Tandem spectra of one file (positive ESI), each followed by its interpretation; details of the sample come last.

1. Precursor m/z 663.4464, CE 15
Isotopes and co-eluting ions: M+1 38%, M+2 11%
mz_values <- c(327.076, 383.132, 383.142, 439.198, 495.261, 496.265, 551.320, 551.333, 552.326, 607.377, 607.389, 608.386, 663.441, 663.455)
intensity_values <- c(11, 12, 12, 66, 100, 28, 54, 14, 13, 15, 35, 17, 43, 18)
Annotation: Likely Tris(2,4-di-tert-butylphenyl)phosphate, CC(C)(C)c1ccc(OP(=O)(Oc2ccc(C(C)(C)C)cc2C(C)(C)C)Oc2ccc(C(C)(C)C)cc2C(C)(C)C)c(C(C)(C)C)c1 (C42H63O4P, [M+H]+). Retention 22.0 min.
Peaks:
  663.455: precursor
  607.389: C38H56O4P+
  551.320: C34H48O4P+
  495.261: C30H40O4P+
  439.198: C26H32O4P+
  383.142: C22H24O4P+
Ranked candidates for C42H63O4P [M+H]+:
  Tris(2,4-di-tert-butylphenyl)phosphate, CC(C)(C)c1ccc(OP(=O)(Oc2ccc(C(C)(C)C)cc2C(C)(C)C)Oc2ccc(C(C)(C)C)cc2C(C)(C)C)c(C(C)(C)C)c1: 0.80
  none of these: 0.20

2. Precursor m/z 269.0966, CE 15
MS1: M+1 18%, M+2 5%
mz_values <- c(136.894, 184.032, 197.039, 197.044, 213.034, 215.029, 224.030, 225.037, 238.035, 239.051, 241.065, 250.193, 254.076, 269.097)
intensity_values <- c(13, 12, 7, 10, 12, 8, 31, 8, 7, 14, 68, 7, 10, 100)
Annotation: Tentatively 2,4-Diethyl-thioxanthen-9-one, CCc1cc(CC)c2sc3ccccc3c(=O)c2c1 (C17H16OS, [M+H]+). Retention 23.2 min.
Peaks:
  269.097: precursor
  241.065: C15H13OS+
  239.051: C15H11OS+
  225.037: C14H9OS+
  213.034: C13H9OS+
  197.039: C13H9S+
Ranked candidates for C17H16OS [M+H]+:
  2,4-Diethyl-thioxanthen-9-one, CCc1cc(CC)c2sc3ccccc3c(=O)c2c1: 0.53
  none of these: 0.47

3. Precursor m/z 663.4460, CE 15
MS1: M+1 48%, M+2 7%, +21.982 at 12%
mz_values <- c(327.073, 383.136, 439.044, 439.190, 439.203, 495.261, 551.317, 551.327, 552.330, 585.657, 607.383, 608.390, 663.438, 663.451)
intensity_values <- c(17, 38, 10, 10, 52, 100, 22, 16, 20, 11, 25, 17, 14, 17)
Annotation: Likely Tris(2,4-di-tert-butylphenyl)phosphate, CC(C)(C)c1ccc(OP(=O)(Oc2ccc(C(C)(C)C)cc2C(C)(C)C)Oc2ccc(C(C)(C)C)cc2C(C)(C)C)c(C(C)(C)C)c1 (C42H63O4P, [M+H]+). Class: Organic phosphoric acids and derivatives. This scan alone may not settle the call. Retention 22.6 min.
Peaks:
  663.451: precursor
  607.383: C38H56O4P+
  551.327: C34H48O4P+
  495.261: C30H40O4P+
  439.203: C26H32O4P+
  383.136: C22H24O4P+
Ranked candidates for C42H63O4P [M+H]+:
  Tris(2,4-di-tert-butylphenyl)phosphate, CC(C)(C)c1ccc(OP(=O)(Oc2ccc(C(C)(C)C)cc2C(C)(C)C)Oc2ccc(C(C)(C)C)cc2C(C)(C)C)c(C(C)(C)C)c1: 0.78
  none of these: 0.22

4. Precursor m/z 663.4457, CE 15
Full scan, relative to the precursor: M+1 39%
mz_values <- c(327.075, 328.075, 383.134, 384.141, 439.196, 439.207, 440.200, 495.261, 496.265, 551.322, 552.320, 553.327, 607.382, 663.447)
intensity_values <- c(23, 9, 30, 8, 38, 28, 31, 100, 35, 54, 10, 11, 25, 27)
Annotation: Likely Tris(2,4-di-tert-butylphenyl)phosphate, CC(C)(C)c1ccc(OP(=O)(Oc2ccc(C(C)(C)C)cc2C(C)(C)C)Oc2ccc(C(C)(C)C)cc2C(C)(C)C)c(C(C)(C)C)c1 (C42H63O4P, [M+H]+). Retention 22.5 min.
Peaks:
  663.447: precursor
  607.382: C38H56O4P+
  551.322: C34H48O4P+
  495.261: C30H40O4P+
  327.075: C18H16O4P+
Ranked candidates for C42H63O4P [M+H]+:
  Tris(2,4-di-tert-butylphenyl)phosphate, CC(C)(C)c1ccc(OP(=O)(Oc2ccc(C(C)(C)C)cc2C(C)(C)C)Oc2ccc(C(C)(C)C)cc2C(C)(C)C)c(C(C)(C)C)c1: 0.81
  none of these: 0.19

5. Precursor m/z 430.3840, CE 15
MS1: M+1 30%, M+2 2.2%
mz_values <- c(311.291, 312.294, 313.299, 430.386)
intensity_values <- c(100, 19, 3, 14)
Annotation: Candidate ion formulas, none certain: C25H52NO4+ (score 0.12, explains 33%). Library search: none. Retention 21.4 min.

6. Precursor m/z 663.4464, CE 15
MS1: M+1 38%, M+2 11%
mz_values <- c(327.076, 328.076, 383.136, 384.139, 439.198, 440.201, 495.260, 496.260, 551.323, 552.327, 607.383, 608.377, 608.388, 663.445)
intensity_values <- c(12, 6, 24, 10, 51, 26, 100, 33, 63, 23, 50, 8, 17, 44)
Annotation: Likely Tris(2,4-di-tert-butylphenyl)phosphate, CC(C)(C)c1ccc(OP(=O)(Oc2ccc(C(C)(C)C)cc2C(C)(C)C)Oc2ccc(C(C)(C)C)cc2C(C)(C)C)c(C(C)(C)C)c1 (C42H63O4P, [M+H]+). Retention 21.9 min.
Peaks:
  663.445: precursor
  607.383: C38H56O4P+
  551.323: C34H48O4P+
  495.260: C30H40O4P+
  439.198: C26H32O4P+
  383.136: C22H24O4P+
Ranked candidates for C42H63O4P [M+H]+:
  Tris(2,4-di-tert-butylphenyl)phosphate, CC(C)(C)c1ccc(OP(=O)(Oc2ccc(C(C)(C)C)cc2C(C)(C)C)Oc2ccc(C(C)(C)C)cc2C(C)(C)C)c(C(C)(C)C)c1: 0.81
  none of these: 0.19

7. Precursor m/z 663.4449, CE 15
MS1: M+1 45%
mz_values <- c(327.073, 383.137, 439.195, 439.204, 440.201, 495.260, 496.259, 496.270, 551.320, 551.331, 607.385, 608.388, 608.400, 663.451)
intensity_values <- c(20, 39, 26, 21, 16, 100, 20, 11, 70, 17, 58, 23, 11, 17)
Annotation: Likely Tris(2,4-di-tert-butylphenyl)phosphate, CC(C)(C)c1ccc(OP(=O)(Oc2ccc(C(C)(C)C)cc2C(C)(C)C)Oc2ccc(C(C)(C)C)cc2C(C)(C)C)c(C(C)(C)C)c1 (C42H63O4P, [M+H]+). This scan alone may not settle the call. Retention 21.4 min.
Peaks:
  663.451: precursor
  607.385: C38H56O4P+
  551.331: C34H48O4P+
  551.320: C34H48O4P+
  495.260: C30H40O4P+
  439.204: C26H32O4P+
  383.137: C22H24O4P+
  327.073: C18H16O4P+
Ranked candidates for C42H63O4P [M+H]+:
  Tris(2,4-di-tert-butylphenyl)phosphate, CC(C)(C)c1ccc(OP(=O)(Oc2ccc(C(C)(C)C)cc2C(C)(C)C)Oc2ccc(C(C)(C)C)cc2C(C)(C)C)c(C(C)(C)C)c1: 0.75
  none of these: 0.25

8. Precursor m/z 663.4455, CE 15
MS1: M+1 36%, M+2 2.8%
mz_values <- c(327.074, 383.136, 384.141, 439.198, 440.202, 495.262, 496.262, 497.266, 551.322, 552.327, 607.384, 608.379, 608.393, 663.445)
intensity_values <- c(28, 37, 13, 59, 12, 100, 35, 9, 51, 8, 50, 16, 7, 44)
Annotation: Likely Tris(2,4-di-tert-butylphenyl)phosphate, CC(C)(C)c1ccc(OP(=O)(Oc2ccc(C(C)(C)C)cc2C(C)(C)C)Oc2ccc(C(C)(C)C)cc2C(C)(C)C)c(C(C)(C)C)c1 (C42H63O4P, [M+H]+). Retention 22.1 min.
Peaks:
  663.445: precursor
  607.384: C38H56O4P+
  551.322: C34H48O4P+
  495.262: C30H40O4P+
  439.198: C26H32O4P+
  383.136: C22H24O4P+
  327.074: C18H16O4P+
Ranked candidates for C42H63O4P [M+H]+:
  Tris(2,4-di-tert-butylphenyl)phosphate, CC(C)(C)c1ccc(OP(=O)(Oc2ccc(C(C)(C)C)cc2C(C)(C)C)Oc2ccc(C(C)(C)C)cc2C(C)(C)C)c(C(C)(C)C)c1: 0.82
  none of these: 0.18

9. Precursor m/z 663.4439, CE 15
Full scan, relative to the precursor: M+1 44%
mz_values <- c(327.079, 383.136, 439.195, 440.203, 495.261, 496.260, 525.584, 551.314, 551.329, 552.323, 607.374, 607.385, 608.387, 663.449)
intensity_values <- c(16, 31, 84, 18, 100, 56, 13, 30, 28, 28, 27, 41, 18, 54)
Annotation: Ion formula probably C42H64O4P+. This scan alone may not settle the call. Much of the strong signal is not assigned to this ion. Retention 21.8 min.

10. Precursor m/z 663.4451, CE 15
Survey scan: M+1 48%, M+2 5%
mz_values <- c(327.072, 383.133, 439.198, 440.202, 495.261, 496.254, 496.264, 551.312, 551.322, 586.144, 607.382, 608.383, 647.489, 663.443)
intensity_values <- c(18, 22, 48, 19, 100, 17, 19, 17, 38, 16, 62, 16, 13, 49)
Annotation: Likely Tris(2,4-di-tert-butylphenyl)phosphate, CC(C)(C)c1ccc(OP(=O)(Oc2ccc(C(C)(C)C)cc2C(C)(C)C)Oc2ccc(C(C)(C)C)cc2C(C)(C)C)c(C(C)(C)C)c1 (C42H63O4P, [M+H]+). This scan alone may not settle the call. Retention 21.6 min.
Peaks:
  607.382: C38H56O4P+
  551.322: C34H48O4P+
  495.261: C30H40O4P+
  439.198: C26H32O4P+
Ranked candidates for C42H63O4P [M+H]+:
  Tris(2,4-di-tert-butylphenyl)phosphate, CC(C)(C)c1ccc(OP(=O)(Oc2ccc(C(C)(C)C)cc2C(C)(C)C)Oc2ccc(C(C)(C)C)cc2C(C)(C)C)c(C(C)(C)C)c1: 0.78
  none of these: 0.22

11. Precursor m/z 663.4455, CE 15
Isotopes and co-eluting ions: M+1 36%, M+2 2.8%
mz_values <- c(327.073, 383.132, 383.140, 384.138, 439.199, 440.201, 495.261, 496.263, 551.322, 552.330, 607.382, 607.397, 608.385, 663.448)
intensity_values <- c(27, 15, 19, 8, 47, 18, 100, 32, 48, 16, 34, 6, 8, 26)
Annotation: Likely Tris(2,4-di-tert-butylphenyl)phosphate, CC(C)(C)c1ccc(OP(=O)(Oc2ccc(C(C)(C)C)cc2C(C)(C)C)Oc2ccc(C(C)(C)C)cc2C(C)(C)C)c(C(C)(C)C)c1 (C42H63O4P, [M+H]+). Class: Organic phosphoric acids and derivatives. Retention 22.1 min.
Peaks:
  663.448: precursor
  607.382: C38H56O4P+
  551.322: C34H48O4P+
  495.261: C30H40O4P+
  439.199: C26H32O4P+
  383.140: C22H24O4P+
  327.073: C18H16O4P+
Ranked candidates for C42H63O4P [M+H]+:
  Tris(2,4-di-tert-butylphenyl)phosphate, CC(C)(C)c1ccc(OP(=O)(Oc2ccc(C(C)(C)C)cc2C(C)(C)C)Oc2ccc(C(C)(C)C)cc2C(C)(C)C)c(C(C)(C)C)c1: 0.82
  none of these: 0.18

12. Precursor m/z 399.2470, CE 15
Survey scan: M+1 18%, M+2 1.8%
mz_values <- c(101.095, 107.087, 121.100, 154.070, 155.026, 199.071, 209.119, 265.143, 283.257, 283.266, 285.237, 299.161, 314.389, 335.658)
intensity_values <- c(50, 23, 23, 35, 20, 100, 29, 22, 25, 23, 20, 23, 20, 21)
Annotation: Likely Tri(butoxyethyl)phosphate, CCCCOCCOP(=O)(OCCOCCCC)OCCOCCCC or a close isomer (C18H39O7P, [M+H]+). Retention 21.4 min.
Peaks:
  299.161: C12H28O6P+
  209.119: C12H17O3+
  199.071: C6H16O5P+
  121.100: C9H13+
  107.087: C8H11+
  101.095: C6H13O+
Ranked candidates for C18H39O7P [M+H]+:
  Tri(butoxyethyl)phosphate, CCCCOCCOP(=O)(OCCOCCCC)OCCOCCCC: 0.45
  none of these: 0.55

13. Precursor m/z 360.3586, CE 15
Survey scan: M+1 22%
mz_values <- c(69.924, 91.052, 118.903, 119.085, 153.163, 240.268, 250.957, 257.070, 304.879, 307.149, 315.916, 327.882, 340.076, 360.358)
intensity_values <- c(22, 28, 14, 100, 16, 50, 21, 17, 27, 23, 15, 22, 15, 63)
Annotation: Fragments with one fitting formula: 153.163 C11H21+. Candidate ion formulas, none certain: C25H46N+ (score 0.09, explains 29%). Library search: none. Retention 21.1 min.

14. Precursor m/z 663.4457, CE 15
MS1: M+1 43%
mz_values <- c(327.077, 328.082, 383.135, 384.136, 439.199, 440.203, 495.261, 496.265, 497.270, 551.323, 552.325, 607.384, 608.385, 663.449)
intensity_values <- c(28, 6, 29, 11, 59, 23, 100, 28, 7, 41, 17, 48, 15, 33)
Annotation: Likely Tris(2,4-di-tert-butylphenyl)phosphate, CC(C)(C)c1ccc(OP(=O)(Oc2ccc(C(C)(C)C)cc2C(C)(C)C)Oc2ccc(C(C)(C)C)cc2C(C)(C)C)c(C(C)(C)C)c1 (C42H63O4P, [M+H]+). Retention 22.3 min.
Peaks:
  663.449: precursor
  607.384: C38H56O4P+
  551.323: C34H48O4P+
  495.261: C30H40O4P+
  439.199: C26H32O4P+
  383.135: C22H24O4P+
Ranked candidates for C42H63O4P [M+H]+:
  Tris(2,4-di-tert-butylphenyl)phosphate, CC(C)(C)c1ccc(OP(=O)(Oc2ccc(C(C)(C)C)cc2C(C)(C)C)Oc2ccc(C(C)(C)C)cc2C(C)(C)C)c(C(C)(C)C)c1: 0.83
  none of these: 0.17

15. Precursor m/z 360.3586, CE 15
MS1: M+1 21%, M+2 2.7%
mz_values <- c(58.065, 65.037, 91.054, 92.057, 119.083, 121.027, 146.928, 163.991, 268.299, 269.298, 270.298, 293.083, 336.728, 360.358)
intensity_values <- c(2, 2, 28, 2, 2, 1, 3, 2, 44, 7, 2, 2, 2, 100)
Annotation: Candidate ion formulas, none certain: C25H46N+ (score 0.17, explains 47%). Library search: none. Retention 21.4 min.

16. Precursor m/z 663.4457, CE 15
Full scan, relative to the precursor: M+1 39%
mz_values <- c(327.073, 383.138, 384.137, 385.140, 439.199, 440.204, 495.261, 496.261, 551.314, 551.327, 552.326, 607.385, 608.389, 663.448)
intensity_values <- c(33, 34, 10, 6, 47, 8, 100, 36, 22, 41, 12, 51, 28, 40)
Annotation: Likely Tris(2,4-di-tert-butylphenyl)phosphate, CC(C)(C)c1ccc(OP(=O)(Oc2ccc(C(C)(C)C)cc2C(C)(C)C)Oc2ccc(C(C)(C)C)cc2C(C)(C)C)c(C(C)(C)C)c1 (C42H63O4P, [M+H]+). Retention 22.5 min.
Peaks:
  663.448: precursor
  607.385: C38H56O4P+
  551.327: C34H48O4P+
  495.261: C30H40O4P+
  439.199: C26H32O4P+
  383.138: C22H24O4P+
  327.073: C18H16O4P+
Ranked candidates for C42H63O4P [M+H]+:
  Tris(2,4-di-tert-butylphenyl)phosphate, CC(C)(C)c1ccc(OP(=O)(Oc2ccc(C(C)(C)C)cc2C(C)(C)C)Oc2ccc(C(C)(C)C)cc2C(C)(C)C)c(C(C)(C)C)c1: 0.80
  none of these: 0.20

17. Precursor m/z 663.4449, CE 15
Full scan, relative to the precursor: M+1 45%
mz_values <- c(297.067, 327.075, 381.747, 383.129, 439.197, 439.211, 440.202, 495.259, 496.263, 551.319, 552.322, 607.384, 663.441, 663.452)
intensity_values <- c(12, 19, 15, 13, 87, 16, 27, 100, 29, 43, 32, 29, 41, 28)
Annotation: Likely Tris(2,4-di-tert-butylphenyl)phosphate, CC(C)(C)c1ccc(OP(=O)(Oc2ccc(C(C)(C)C)cc2C(C)(C)C)Oc2ccc(C(C)(C)C)cc2C(C)(C)C)c(C(C)(C)C)c1 (C42H63O4P, [M+H]+). This scan alone may not settle the call. Retention 21.4 min.
Peaks:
  663.452: precursor
  607.384: C38H56O4P+
  495.259: C30H40O4P+
  439.197: C26H32O4P+
  327.075: C18H16O4P+
Ranked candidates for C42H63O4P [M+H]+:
  Tris(2,4-di-tert-butylphenyl)phosphate, CC(C)(C)c1ccc(OP(=O)(Oc2ccc(C(C)(C)C)cc2C(C)(C)C)Oc2ccc(C(C)(C)C)cc2C(C)(C)C)c(C(C)(C)C)c1: 0.74
  none of these: 0.26

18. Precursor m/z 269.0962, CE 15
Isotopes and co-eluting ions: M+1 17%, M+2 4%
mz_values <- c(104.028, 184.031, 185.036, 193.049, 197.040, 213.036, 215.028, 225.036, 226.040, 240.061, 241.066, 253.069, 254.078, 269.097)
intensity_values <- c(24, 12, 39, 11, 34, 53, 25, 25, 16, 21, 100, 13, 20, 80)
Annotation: Likely metal adduct ion. Retention 23.0 min.

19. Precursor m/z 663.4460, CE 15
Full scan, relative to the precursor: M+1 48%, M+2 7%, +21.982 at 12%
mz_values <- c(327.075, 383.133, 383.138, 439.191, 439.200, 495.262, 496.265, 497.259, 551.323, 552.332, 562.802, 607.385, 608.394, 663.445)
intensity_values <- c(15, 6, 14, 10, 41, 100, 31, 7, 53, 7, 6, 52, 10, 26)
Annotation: Likely Tris(2,4-di-tert-butylphenyl)phosphate, CC(C)(C)c1ccc(OP(=O)(Oc2ccc(C(C)(C)C)cc2C(C)(C)C)Oc2ccc(C(C)(C)C)cc2C(C)(C)C)c(C(C)(C)C)c1 (C42H63O4P, [M+H]+). Class: Organic phosphoric acids and derivatives. Retention 22.6 min.
Peaks:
  663.445: precursor
  607.385: C38H56O4P+
  551.323: C34H48O4P+
  495.262: C30H40O4P+
  439.200: C26H32O4P+
  383.138: C22H24O4P+
  327.075: C18H16O4P+
Ranked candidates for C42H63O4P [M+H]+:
  Tris(2,4-di-tert-butylphenyl)phosphate, CC(C)(C)c1ccc(OP(=O)(Oc2ccc(C(C)(C)C)cc2C(C)(C)C)Oc2ccc(C(C)(C)C)cc2C(C)(C)C)c(C(C)(C)C)c1: 0.81
  none of these: 0.19

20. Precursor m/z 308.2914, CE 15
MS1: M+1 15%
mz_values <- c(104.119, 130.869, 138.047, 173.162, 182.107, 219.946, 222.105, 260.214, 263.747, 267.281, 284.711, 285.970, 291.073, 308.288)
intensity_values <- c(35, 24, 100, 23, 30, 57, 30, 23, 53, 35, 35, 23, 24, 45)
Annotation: Fragments with one fitting formula: 104.119 C4H14N3+. No formula scored well. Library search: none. Retention 22.4 min.

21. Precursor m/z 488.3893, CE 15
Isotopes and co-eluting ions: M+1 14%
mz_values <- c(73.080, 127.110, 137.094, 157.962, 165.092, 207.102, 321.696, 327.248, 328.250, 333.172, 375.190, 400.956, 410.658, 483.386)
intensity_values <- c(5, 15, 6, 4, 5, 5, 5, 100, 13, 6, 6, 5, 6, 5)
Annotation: Ion formula probably C27H54NO6+. Retention 22.1 min.
Peaks:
  327.248: C19H35O4+
  207.102: C12H15O3+
  165.092: C10H13O2+
  137.094: C9H13O+
  127.110: C8H15O+

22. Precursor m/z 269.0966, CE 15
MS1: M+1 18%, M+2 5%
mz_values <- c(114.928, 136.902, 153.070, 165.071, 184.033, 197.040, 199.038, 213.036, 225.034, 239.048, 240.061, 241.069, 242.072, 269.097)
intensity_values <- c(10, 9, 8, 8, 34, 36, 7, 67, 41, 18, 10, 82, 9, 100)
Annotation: Likely metal adduct ion. Retention 23.2 min.

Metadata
Instrument: Waters SYNAPT G2-S
